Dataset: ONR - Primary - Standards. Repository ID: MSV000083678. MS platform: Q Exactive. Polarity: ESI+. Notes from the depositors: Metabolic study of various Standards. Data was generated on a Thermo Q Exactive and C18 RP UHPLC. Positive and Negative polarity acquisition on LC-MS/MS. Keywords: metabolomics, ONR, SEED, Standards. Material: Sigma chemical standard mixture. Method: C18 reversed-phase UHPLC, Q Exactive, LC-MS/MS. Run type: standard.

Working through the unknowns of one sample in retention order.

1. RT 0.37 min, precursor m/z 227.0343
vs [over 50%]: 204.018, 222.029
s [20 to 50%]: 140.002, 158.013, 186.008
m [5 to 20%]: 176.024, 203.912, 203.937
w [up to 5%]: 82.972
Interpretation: Reads as metal adduct ion.

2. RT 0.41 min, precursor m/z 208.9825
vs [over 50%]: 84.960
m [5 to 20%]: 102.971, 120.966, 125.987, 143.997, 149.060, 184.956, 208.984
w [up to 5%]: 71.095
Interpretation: Ion formula probably C3H7NaO7P+. Much of the strong signal is not assigned to this ion.

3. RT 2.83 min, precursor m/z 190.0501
vs [over 50%]: 162.055 [C9H8NO2+ (loss of CO)], 190.050 [precursor]
s [20 to 50%]: 149.023 [C8H5O3+ (loss of C2H3N)], 167.977
m [5 to 20%]: 116.966, 139.982, 154.968
w [up to 5%]: 74.015, 78.952, 102.976, 115.870, 159.180
Interpretation: [M+H]+ of C10H7NO3; probably Kynurenic acid, O=C(O)c1cc(=O)c2ccccc2[nH]1 or a near isomer. Likely class: Quinolines and derivatives.
Possible structures for C10H7NO3 [M+H]+ (probability): Kynurenic acid, O=C(O)c1cc(=O)c2ccccc2[nH]1: 37% | none of these: 63%

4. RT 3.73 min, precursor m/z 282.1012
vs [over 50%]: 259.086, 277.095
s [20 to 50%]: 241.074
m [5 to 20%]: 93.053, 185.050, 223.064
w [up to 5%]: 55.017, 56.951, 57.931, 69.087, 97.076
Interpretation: Reads as metal adduct ion.

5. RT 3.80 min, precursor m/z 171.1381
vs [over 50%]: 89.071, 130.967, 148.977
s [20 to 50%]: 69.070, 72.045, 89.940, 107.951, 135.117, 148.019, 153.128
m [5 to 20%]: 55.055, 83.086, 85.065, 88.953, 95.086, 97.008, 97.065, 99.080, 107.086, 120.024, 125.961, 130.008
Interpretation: The ion is C10H19O2+. Much of the strong signal is not assigned to this ion.

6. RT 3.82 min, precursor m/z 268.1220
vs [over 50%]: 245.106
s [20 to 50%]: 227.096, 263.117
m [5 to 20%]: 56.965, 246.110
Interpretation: Reads as metal adduct ion.

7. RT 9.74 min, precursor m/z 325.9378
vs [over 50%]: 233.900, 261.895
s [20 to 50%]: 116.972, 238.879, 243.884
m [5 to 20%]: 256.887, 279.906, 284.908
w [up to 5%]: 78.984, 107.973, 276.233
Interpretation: Reads as inorganic or metal-containing ion.

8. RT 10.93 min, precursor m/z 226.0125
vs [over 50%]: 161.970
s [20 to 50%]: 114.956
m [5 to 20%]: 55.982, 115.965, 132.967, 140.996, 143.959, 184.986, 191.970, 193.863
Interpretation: Reads as inorganic or metal-containing ion.
